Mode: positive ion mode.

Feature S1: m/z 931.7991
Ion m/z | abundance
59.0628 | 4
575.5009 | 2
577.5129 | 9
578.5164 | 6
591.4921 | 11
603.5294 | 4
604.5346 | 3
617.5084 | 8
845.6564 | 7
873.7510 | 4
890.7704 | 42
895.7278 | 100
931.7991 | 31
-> Best ion formula, uncertain: C57H107N2O7+. Another ion of the same compound would help confirm this. Much of the strong signal is not assigned to this ion. Retention time: 579 s.

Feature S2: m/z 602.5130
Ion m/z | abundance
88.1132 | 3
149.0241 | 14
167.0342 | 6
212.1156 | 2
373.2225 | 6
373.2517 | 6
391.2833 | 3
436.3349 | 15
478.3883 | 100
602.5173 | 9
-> Tentative formulas, best first: C38H68NO4+ (score 0.54, explains 60%). Assuming C38H68NO4+: assigned ions: 478.3883 C29H52NO4+, 167.0342 C8H7O4+, 149.0241 C8H5O3+. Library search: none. Retention time: 581 s.

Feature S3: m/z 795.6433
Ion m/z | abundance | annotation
491.4060 | 7 | 
493.4211 | 13 | 
495.4367 | 6 | 
517.4222 | 6 | 
519.4375 | 4 | 
521.4543 | 1 | 
545.4522 | 5 | 
547.4684 | 2 | 
573.4839 | 8 | 
575.4995 | 4 | 
601.5139 | 6 | C37H70NaO4+ (C12H18O2 lost)
603.5308 | 1 | 
755.6494 | 1 | 
773.6584 | 2 | 
790.6865 | 28 | 
795.6428 | 100 | precursor
-> Best ion formula, uncertain: C49H88NaO6+. Estimated probability 0.53. Retention time: 581 s.

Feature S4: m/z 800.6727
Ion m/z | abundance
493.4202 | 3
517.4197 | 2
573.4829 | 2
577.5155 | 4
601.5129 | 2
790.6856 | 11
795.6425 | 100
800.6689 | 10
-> Best ion formula, uncertain: C48H91NNaO6+. Another ion of the same compound would help confirm this. Much of the strong signal is not assigned to this ion. Retention time: 581 s.

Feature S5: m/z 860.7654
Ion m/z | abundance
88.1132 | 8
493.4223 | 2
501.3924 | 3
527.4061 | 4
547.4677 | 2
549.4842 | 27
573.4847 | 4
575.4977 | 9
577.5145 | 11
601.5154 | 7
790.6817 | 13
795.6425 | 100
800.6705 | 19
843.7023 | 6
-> Best ion formula, uncertain: C54H102NO6+. Much of the strong signal is not assigned to this ion. Retention time: 582 s.

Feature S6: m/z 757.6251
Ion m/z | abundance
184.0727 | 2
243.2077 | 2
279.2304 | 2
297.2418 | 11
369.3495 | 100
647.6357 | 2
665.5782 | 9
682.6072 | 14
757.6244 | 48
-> Tentative formulas, best first: C43H85N2O8+ (score 0.22, explains 91%). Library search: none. Retention time: 584 s.

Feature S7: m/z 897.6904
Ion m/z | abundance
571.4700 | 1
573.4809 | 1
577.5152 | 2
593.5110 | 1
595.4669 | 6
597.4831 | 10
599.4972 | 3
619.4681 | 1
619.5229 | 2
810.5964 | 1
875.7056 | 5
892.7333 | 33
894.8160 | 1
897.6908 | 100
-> Ion formula C57H94NaO6+; adduct and structure open. Retention time: 585 s.

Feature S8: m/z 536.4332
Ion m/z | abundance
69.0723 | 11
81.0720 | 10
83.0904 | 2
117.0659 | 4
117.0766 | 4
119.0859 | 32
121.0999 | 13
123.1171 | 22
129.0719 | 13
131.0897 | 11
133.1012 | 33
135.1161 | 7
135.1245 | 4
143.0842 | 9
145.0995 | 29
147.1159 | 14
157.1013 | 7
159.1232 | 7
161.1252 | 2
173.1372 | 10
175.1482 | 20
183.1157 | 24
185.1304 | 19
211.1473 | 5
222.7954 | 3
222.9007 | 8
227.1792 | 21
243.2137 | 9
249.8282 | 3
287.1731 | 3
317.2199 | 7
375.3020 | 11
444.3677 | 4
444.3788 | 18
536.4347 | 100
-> Small ions: 159.1232 C6H15N4O+, 157.1013 C12H13+, 147.1159 C11H15+, 135.1161 C10H15+, 133.1012 C10H13+, 123.1171 C9H15+, 119.0859 C9H11+. No formula scored well. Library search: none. Retention time: 586 s.

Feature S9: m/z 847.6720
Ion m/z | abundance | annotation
517.4233 | 3 | 
519.4388 | 12 | 
521.4547 | 8 | 
543.4337 | 2 | 
545.4540 | 3 | 
547.4708 | 1 | 
567.4332 | 1 | 
571.4667 | 3 | C35H64NaO4+
573.4849 | 3 | 
575.4989 | 1 | 
599.5004 | 9 | 
601.5130 | 1 | C37H70NaO4+
760.5834 | 1 | 
781.6624 | 1 | 
799.6750 | 3 | 
816.7032 | 19 | 
844.9574 | 1 | 
847.6736 | 100 | precursor
-> Ion formula C53H92NaO6+; adduct and structure open. Another ion of the same compound would help confirm this. Estimated probability 0.96. Retention time: 586 s.

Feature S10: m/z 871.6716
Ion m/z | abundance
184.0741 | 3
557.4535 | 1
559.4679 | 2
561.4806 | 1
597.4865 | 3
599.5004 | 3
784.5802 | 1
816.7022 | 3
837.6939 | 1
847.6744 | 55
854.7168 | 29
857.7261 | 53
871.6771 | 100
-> Best ion formula, uncertain: C55H92NaO6+. Retention time: 586 s.

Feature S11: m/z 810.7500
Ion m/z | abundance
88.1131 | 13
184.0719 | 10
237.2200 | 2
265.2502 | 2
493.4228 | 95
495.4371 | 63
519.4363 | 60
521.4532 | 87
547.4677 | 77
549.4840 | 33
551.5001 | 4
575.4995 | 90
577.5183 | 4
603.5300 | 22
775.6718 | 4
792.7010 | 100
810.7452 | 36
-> Best ion formula, uncertain: C50H100NO6+. Much of the strong signal is not assigned to this ion. Retention time: 591 s.

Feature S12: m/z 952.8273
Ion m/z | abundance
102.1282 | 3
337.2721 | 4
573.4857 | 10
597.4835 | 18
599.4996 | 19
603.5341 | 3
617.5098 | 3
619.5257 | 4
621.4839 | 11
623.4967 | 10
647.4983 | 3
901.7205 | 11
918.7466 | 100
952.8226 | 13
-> Ion formula C61H110NO6+; adduct and structure open. Much of the strong signal is not assigned to this ion. Retention time: 593 s.

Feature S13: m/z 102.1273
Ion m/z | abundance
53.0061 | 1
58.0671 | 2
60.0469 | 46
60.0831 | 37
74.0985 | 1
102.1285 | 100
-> Best ion formula, uncertain: C6H16N+. May be an in-source fragment. Retention time: 593 s.

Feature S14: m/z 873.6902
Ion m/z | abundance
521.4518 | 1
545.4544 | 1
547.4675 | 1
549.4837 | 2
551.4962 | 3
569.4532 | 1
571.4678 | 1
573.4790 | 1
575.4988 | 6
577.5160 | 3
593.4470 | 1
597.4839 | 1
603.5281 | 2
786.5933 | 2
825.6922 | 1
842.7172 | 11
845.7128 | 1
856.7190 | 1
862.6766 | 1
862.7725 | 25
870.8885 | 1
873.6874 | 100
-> Best ion formula, uncertain: C55H94NaO6+. This scan alone may not settle the call. Retention time: 595 s.

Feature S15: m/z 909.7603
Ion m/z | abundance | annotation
59.0629 | 3 | 
261.2198 | 4 | 
263.2355 | 3 | 
337.2711 | 5 | 
573.4846 | 4 | 
595.4681 | 10 | 
597.4841 | 100 | 
599.4988 | 83 | 
601.5141 | 5 | 
859.7104 | 4 | 
877.7211 | 26 | 
894.7452 | 34 | C56H98N2O6+•
909.7578 | 25 | precursor
-> Best ion formula, uncertain: C57H101N2O6+. Another ion of the same compound would help confirm this. Estimated probability 0.88. Retention time: 595 s.

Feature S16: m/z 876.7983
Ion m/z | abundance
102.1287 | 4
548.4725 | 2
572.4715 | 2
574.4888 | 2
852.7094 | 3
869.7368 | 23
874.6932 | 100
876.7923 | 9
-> Best ion formula, uncertain: C55H106NO6+. Much of the strong signal is not assigned to this ion. Retention time: 597 s.

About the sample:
This injection: run type: pooled QC
Study: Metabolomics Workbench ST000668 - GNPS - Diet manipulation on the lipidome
